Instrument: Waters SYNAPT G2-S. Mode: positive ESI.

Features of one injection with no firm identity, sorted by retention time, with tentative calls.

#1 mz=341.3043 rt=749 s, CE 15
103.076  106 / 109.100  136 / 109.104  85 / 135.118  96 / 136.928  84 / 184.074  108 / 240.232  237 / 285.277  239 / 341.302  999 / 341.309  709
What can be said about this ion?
No formula scored well. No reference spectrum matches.

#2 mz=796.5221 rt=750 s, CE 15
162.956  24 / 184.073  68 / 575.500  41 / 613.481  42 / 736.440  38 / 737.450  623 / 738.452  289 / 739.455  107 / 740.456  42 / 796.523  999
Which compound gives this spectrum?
Best ion formula, uncertain: C42H80KNO8P+. Another ion of the same compound would help confirm this. Estimated probability 0.50.
Fragment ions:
- 737.450 = C39H71KO8P+
- 796.523 = C42H80KNO8P+ (precursor)

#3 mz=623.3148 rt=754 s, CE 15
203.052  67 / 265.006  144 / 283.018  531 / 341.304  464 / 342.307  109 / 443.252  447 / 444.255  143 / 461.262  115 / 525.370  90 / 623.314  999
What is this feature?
Likely the lipid LPI 18:0 (C27H53O12P, [M+Na]+). Estimated probability 0.90.
Fragment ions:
- 203.052 = C6H12NaO6+
- 283.018 = C6H13NaO9P+
- 341.304 = C21H41O3+
- 443.252 = C21H41NaO6P+
- 623.314 = C27H53NaO12P+ (precursor)

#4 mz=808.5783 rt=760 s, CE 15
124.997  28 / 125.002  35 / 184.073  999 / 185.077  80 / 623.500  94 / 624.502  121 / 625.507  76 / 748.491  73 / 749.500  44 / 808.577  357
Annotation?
A weak lead: PC 38:5, C46H82NO8P, [M+H]+. Estimated probability 0.55.
Fragment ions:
- 184.073 = C5H15NO4P+
- 623.500 = C34H72O7P+
- 624.502 = C40H66NO4+
- 808.577 = C46H83NO8P+ (precursor)

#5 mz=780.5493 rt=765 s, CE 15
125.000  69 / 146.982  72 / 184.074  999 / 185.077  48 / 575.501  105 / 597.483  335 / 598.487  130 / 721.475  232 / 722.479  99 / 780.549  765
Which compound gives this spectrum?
Best ion formula, uncertain: C42H80NNaO8P+. Likely class: Glycerophospholipids. Estimated probability 0.62.
Fragment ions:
- 146.982 = C2H5NaO4P+
- 575.501 = C35H68NaO4+
- 780.549 = C42H80NNaO8P+ (precursor)

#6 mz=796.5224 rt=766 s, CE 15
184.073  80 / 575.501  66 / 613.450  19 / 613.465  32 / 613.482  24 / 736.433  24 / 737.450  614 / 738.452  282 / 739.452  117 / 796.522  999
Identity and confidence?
Likely the lipid PC 34:2 (C42H80NO8P, [M+K]+). Another ion of the same compound would help confirm this. Estimated probability 0.71.
Fragment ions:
- 737.450 = C39H71KO8P+
- 796.522 = C42H80KNO8P+ (precursor)

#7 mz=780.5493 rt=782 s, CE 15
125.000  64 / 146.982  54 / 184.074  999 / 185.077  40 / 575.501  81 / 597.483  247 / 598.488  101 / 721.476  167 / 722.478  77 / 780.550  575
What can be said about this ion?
Best ion formula, uncertain: C42H80NNaO8P+. Likely class: Glycerophospholipids. Estimated probability 0.62.
Fragment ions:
- 146.982 = C2H5NaO4P+
- 575.501 = C35H68NaO4+
- 721.476 = C39H71NaO8P+
- 780.550 = C42H80NNaO8P+ (precursor)

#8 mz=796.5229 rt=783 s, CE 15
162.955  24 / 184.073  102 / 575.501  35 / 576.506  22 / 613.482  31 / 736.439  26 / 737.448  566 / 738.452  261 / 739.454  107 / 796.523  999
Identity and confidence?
Best ion formula, uncertain: C42H80KNO8P+. Another ion of the same compound would help confirm this.

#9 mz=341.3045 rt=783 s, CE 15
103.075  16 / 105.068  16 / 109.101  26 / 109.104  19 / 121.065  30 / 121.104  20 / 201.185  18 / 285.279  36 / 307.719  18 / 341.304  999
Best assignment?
Best ion formula, uncertain: C21H41O3+. Possibly formed in the source.

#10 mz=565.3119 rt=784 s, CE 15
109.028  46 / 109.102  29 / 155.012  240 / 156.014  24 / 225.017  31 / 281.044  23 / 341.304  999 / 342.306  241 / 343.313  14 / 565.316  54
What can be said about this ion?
A weak lead: LPI 18:0, C27H53O12P, [M+H-2H2O]+. Estimated probability 0.57.
Fragment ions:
- 109.028 = C6H5O2+
- 155.012 = C3H8O5P+
- 341.304 = C21H41O3+
- 565.316 = C27H50O10P+ (precursor)

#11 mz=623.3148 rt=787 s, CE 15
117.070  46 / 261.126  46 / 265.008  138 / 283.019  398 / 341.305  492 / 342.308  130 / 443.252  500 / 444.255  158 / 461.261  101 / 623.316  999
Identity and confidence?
Likely the lipid LPI 18:0 (C27H53O12P, [M+Na]+). Estimated probability 0.88.
Fragment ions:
- 117.070 = C9H9+
- 265.008 = C6H11NaO8P+
- 283.019 = C6H13NaO9P+
- 341.305 = C21H41O3+
- 443.252 = C21H41NaO6P+
- 623.316 = C27H53NaO12P+ (precursor)

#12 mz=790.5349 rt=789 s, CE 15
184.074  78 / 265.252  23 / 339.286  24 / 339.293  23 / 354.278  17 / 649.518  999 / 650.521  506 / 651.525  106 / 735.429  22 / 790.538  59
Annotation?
Ion formula C45H77NO8P+; adduct and structure open.

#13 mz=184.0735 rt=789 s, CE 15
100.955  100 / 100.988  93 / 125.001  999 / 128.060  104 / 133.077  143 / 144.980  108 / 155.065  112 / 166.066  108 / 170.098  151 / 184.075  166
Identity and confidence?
Ion formula C5H15NO4P+; adduct and structure open. This scan alone may not settle the call. Some main peaks are unassigned, so the spectrum may be mixed.

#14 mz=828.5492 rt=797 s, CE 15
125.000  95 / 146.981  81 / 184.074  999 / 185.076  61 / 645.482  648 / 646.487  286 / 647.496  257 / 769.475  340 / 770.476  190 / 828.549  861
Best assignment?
Best ion formula, uncertain: C46H80NNaO8P+. Likely class: Glycerophospholipids. Estimated probability 0.89.
Fragment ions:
- 146.981 = C2H5NaO4P+
- 769.475 = C43H71NaO8P+
- 770.476 = C42H70NNaO8P+
- 828.549 = C46H80NNaO8P+ (precursor)

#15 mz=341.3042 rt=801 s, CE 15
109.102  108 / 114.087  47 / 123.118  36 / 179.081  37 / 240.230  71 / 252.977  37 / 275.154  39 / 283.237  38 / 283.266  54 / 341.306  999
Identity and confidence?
Best ion formula, uncertain: C21H41O3+.

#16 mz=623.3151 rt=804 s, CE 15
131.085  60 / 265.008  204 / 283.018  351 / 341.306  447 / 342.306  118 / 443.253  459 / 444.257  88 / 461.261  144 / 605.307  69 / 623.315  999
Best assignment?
Likely the lipid LPI 18:0 (C27H53O12P, [M+Na]+). Estimated probability 0.89. The spectrum may be mixed.
Fragment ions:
- 131.085 = C10H11+
- 265.008 = C6H11NaO8P+
- 283.018 = C6H13NaO9P+
- 341.306 = C21H41O3+
- 443.253 = C21H41NaO6P+
- 605.307 = C27H51NaO11P+
- 623.315 = C27H53NaO12P+ (precursor)

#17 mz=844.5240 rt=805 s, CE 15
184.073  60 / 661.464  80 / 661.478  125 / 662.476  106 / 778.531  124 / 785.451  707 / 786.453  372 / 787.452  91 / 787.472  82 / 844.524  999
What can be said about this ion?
A weak lead: PC 38:6, C46H80NO8P, [M+K]+. Another ion of the same compound would help confirm this. Estimated probability 0.52.
Fragment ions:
- 661.464 = C44H64KNO+•
- 785.451 = C43H71KO8P+
- 787.452 = C42H71KNO8P+•
- 844.524 = C46H80KNO8P+ (precursor)

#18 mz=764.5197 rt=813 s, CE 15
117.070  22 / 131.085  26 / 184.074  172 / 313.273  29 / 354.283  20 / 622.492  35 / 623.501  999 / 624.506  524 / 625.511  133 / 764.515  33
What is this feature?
Ion formula C43H75NO8P+; adduct and structure open.

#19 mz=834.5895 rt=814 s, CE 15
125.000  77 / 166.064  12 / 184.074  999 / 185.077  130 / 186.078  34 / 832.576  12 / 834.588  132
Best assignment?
[M+H]+ of PC 40:7, C48H82NO8P. The selected precursor is its M+2 isotope peak. Estimated probability 0.91.

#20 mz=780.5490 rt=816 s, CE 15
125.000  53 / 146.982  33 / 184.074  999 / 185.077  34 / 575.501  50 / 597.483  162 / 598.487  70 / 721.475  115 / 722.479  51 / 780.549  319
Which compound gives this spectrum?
Best ion formula, uncertain: C42H80NNaO8P+. Estimated probability 0.62.
Fragment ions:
- 575.501 = C35H68NaO4+
- 780.549 = C42H80NNaO8P+ (precursor)

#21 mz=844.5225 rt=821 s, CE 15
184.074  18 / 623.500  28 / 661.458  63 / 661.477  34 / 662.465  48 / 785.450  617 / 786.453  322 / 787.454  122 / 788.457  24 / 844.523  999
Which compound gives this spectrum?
Likely the lipid PC 38:6 (C46H80NO8P, [M+K]+). Another ion of the same compound would help confirm this. Estimated probability 0.86.
Fragment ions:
- 785.450 = C43H71KO8P+
- 844.523 = C46H80KNO8P+ (precursor)

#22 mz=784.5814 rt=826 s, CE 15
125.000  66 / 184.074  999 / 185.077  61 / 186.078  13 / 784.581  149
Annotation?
Ion C44H83NO8P+, likely [M+H]+ of C44H82NO8P; structure open. Likely class: Glycerophospholipids. Estimated probability 0.89.
Fragment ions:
- 125.000 = C2H6O4P+
- 184.074 = C5H15NO4P+
- 784.581 = C44H83NO8P+ (precursor)

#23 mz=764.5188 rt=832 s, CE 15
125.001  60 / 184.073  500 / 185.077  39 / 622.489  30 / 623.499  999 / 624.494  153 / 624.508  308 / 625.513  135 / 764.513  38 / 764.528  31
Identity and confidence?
Ion formula C43H75NO8P+; adduct and structure open.

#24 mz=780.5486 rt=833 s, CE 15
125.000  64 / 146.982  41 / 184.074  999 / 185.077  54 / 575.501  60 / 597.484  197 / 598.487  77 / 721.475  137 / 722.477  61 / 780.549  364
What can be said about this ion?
Best ion formula, uncertain: C42H80NNaO8P+. Estimated probability 0.62.
Fragment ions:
- 146.982 = C2H5NaO4P+
- 575.501 = C35H68NaO4+
- 780.549 = C42H80NNaO8P+ (precursor)

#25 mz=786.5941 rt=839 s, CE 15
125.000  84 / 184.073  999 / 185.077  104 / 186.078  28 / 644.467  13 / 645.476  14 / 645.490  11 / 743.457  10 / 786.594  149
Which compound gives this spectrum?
Likely the lipid PC 36:3 (C44H82NO8P, [M+H]+). The selected precursor is its M+2 isotope peak. Estimated probability 0.77.

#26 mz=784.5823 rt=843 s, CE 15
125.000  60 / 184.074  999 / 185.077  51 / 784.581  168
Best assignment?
Ion C44H83NO8P+, likely [M+H]+ of C44H82NO8P; structure open. Likely class: Glycerophospholipids. Estimated probability 0.86.
Fragment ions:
- 125.000 = C2H6O4P+
- 184.074 = C5H15NO4P+
- 784.581 = C44H83NO8P+ (precursor)

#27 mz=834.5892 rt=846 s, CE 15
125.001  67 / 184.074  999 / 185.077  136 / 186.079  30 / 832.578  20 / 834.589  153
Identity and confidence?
Likely the lipid PC 40:7 (C48H82NO8P, [M+H]+). The selected precursor is its M+2 isotope peak. Estimated probability 0.88.

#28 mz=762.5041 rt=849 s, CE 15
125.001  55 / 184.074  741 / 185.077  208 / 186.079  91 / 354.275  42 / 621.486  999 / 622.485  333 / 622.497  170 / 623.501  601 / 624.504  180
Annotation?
Ion formula C43H73NO8P+; adduct and structure open.

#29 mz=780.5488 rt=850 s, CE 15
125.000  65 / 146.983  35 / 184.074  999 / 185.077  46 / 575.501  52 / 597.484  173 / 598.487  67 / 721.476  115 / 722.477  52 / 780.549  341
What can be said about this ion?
Best ion formula, uncertain: C42H80NNaO8P+. Likely class: Glycerophospholipids. Estimated probability 0.62.
Fragment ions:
- 575.501 = C35H68NaO4+
- 721.476 = C39H71NaO8P+
- 780.549 = C42H80NNaO8P+ (precursor)

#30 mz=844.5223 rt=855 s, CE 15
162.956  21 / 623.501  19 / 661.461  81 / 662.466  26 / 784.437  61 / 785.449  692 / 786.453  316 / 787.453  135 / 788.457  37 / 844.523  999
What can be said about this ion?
Likely the lipid PC 38:6 (C46H80NO8P, [M+K]+). Another ion of the same compound would help confirm this. Estimated probability 0.79.
Fragment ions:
- 785.449 = C43H71KO8P+
- 844.523 = C46H80KNO8P+ (precursor)

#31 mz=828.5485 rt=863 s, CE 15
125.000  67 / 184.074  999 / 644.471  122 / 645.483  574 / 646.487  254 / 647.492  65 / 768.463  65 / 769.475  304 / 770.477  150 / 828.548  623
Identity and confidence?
Best ion formula, uncertain: C46H80NNaO8P+. Likely class: Glycerophospholipids. Estimated probability 0.89.

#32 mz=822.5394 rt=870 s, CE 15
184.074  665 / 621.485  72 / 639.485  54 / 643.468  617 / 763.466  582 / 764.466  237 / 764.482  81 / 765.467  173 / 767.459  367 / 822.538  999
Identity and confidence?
Likely the lipid PC 36:3 (C44H82NO8P, [M+K]+). Another ion of the same compound would help confirm this. Estimated probability 0.71.
Fragment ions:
- 763.466 = C41H73KO8P+
- 764.466 = C40H72KNO8P+
- 822.538 = C44H82KNO8P+ (precursor)

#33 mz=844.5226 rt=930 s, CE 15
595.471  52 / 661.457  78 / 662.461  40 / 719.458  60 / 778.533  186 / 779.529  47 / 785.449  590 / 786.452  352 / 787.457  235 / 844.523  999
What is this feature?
Best ion formula, uncertain: C46H80KNO8P+. Another ion of the same compound would help confirm this.

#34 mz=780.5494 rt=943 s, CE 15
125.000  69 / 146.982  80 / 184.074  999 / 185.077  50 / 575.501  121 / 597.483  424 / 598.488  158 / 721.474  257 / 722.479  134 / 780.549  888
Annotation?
Best ion formula, uncertain: C42H80NNaO8P+. Likely class: Glycerophospholipids. Estimated probability 0.62.
Fragment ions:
- 146.982 = C2H5NaO4P+
- 575.501 = C35H68NaO4+
- 780.549 = C42H80NNaO8P+ (precursor)
